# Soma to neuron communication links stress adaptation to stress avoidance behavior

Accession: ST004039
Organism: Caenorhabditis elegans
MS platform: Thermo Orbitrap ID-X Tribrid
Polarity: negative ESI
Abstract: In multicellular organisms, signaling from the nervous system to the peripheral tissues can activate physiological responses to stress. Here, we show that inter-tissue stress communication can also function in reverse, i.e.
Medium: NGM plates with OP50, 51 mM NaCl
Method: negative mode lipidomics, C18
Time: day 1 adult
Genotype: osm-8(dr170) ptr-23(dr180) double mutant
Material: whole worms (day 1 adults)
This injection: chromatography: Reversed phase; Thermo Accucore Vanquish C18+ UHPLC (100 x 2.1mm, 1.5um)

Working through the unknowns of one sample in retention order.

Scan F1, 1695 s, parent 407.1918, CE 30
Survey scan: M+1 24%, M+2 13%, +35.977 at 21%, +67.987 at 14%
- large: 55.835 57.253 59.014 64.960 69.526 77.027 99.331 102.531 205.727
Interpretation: Tentative composition C18H31O10-. Some main peaks are unassigned, so the spectrum may be mixed.

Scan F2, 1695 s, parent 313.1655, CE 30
- large: 59.014 [C2H3O2-] 86.053 87.009 [C3H3O3-] 91.022 113.128 294.105 313.167 [C16H25O6- precursor]
Interpretation: Ion formula C16H25O6-; adduct and structure open. A better scan would help confirm this. The spectrum may be mixed.

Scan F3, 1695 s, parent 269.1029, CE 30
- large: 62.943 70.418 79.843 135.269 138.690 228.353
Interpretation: Tentative composition C13H17O6-. A better scan would help confirm this. The spectrum may be mixed.

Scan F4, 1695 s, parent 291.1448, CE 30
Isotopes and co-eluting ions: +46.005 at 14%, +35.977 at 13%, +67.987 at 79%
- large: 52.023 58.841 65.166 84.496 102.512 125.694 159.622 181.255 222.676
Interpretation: Ion formula C13H23O7-; adduct and structure open. Another ion of the same compound would help confirm this. Some main peaks are unassigned, so the spectrum may be mixed.

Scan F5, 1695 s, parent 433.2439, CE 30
- large: 59.014 [C2H3O2-] 59.081 71.014 [C3H3O2-] 87.009 [C3H3O3-] 113.061 [C6H9O2-]
Interpretation: Tentative composition C21H37O9-. The spectrum may be mixed.

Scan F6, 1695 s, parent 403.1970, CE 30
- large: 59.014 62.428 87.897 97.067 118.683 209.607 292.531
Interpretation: Tentative composition C19H31O9-. Some main peaks are unassigned, so the spectrum may be mixed. The spectrum may be mixed.

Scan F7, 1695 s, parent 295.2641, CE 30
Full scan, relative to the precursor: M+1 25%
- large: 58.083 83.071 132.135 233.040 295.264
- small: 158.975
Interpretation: Tentative composition C19H35O2-. A better scan would help confirm this.

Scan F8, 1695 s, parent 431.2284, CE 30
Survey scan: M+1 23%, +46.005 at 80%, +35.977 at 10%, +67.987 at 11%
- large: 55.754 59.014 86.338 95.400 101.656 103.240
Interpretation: Tentative composition C21H35O9-. A better scan would help confirm this. Some main peaks are unassigned, so the spectrum may be mixed.

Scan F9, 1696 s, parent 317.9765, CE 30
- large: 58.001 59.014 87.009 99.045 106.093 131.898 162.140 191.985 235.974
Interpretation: No formula scored well. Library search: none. The spectrum may be mixed.

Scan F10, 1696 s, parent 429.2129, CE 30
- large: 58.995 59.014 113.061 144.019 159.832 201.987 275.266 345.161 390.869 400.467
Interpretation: Tentative composition C21H33O9-. A better scan would help confirm this. Some main peaks are unassigned, so the spectrum may be mixed. The spectrum may be mixed.

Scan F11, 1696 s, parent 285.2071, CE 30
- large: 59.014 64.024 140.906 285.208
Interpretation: Tentative composition C16H29O4-. The spectrum may be mixed.

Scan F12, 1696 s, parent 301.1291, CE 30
- large: 59.014 [C2H3O2-] 87.009 [C3H3O3-] 89.006 101.927 171.834
Interpretation: Tentative composition C14H21O7-. The spectrum may be mixed.

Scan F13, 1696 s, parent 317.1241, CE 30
- large: 57.035 [C3H5O-] 59.014 [C2H3O2-] 87.009 [C3H3O3-] 95.051 [C6H7O-] 99.045 [C5H7O2-] 113.061 [C6H9O2-] 141.017 143.073 234.975 235.974
Interpretation: Tentative composition C14H21O8-. This spectrum alone may not be enough to confirm it. The spectrum may be mixed.

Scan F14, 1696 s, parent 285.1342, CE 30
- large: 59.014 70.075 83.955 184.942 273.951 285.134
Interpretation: Ion formula C14H21O6-; adduct and structure open. A better scan would help confirm this. The spectrum may be mixed.

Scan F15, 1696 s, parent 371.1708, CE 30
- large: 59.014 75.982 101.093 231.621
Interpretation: Tentative composition C18H27O8-. Some main peaks are unassigned, so the spectrum may be mixed. The spectrum may be mixed.

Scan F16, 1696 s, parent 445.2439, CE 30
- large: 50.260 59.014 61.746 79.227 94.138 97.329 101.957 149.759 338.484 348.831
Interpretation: Tentative composition C22H37O9-. A better scan would help confirm this. Some main peaks are unassigned, so the spectrum may be mixed. The spectrum may be mixed.

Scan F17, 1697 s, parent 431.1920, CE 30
- large: 59.014 [C2H3O2-] 73.938 87.009 [C3H3O3-] 150.127
Interpretation: Tentative composition C20H31O10-. The spectrum may be mixed.

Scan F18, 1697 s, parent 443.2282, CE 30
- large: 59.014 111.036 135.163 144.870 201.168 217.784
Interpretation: Tentative composition C22H35O9-. Another ion of the same compound would help confirm this. Some main peaks are unassigned, so the spectrum may be mixed. The spectrum may be mixed.

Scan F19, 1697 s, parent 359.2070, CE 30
- large: 59.014 [C2H3O2-] 116.180 134.087
Interpretation: Ion formula C18H31O7-; adduct and structure open. A better scan would help confirm this. The spectrum may be mixed.

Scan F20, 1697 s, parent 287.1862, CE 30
- large: 55.674 57.035 [C3H5O-] 57.277 59.014 [C2H3O2-] 174.609 222.520
Interpretation: Tentative composition C15H27O5-. The spectrum may be mixed.

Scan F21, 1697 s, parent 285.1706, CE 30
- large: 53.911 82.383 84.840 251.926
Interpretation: Tentative composition C15H25O5-. A better scan would help confirm this. Some main peaks are unassigned, so the spectrum may be mixed. The spectrum may be mixed.

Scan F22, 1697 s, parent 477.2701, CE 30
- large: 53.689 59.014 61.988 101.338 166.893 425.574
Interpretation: Tentative composition C23H41O10-. Another ion of the same compound would help confirm this. Some main peaks are unassigned, so the spectrum may be mixed. The spectrum may be mixed.

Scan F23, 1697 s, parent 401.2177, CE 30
- large: 59.014 [C2H3O2-] 86.078 213.797 264.283 267.256
Interpretation: Tentative composition C20H33O8-. The spectrum may be mixed.

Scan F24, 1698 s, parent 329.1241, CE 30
- large: 51.034 59.014 [C2H3O2-] 87.009 [C3H3O3-] 101.930 115.028 157.908 181.009
Interpretation: Ion formula C15H21O8-; adduct and structure open. A better scan would help confirm this. The spectrum may be mixed.

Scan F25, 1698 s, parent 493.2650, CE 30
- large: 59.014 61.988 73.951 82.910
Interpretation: Tentative composition C23H41O11-. Another ion of the same compound would help confirm this. Some main peaks are unassigned, so the spectrum may be mixed. The spectrum may be mixed.

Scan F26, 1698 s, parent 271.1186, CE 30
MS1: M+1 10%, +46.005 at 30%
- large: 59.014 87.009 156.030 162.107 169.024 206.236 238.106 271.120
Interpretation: Tentative composition C13H19O6-. A better scan would help confirm this.

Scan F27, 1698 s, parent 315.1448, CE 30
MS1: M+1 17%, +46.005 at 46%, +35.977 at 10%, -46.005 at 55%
- large: 59.014 [C2H3O2-] 72.016 118.787 180.708 275.399
Interpretation: Tentative composition C15H23O7-. A better scan would help confirm this.

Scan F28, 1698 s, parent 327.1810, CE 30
- large: 59.014 [C2H3O2-] 138.149
Interpretation: Tentative composition C17H27O6-. A better scan would help confirm this. The spectrum may be mixed.

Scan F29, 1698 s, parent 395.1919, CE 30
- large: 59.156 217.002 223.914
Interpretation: Tentative composition C17H31O10-. Another ion of the same compound would help confirm this. Some main peaks are unassigned, so the spectrum may be mixed. The spectrum may be mixed.

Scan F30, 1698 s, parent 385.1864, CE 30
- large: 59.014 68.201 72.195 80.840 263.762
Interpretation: Tentative composition C19H29O8-. A better scan would help confirm this. Some main peaks are unassigned, so the spectrum may be mixed. The spectrum may be mixed.
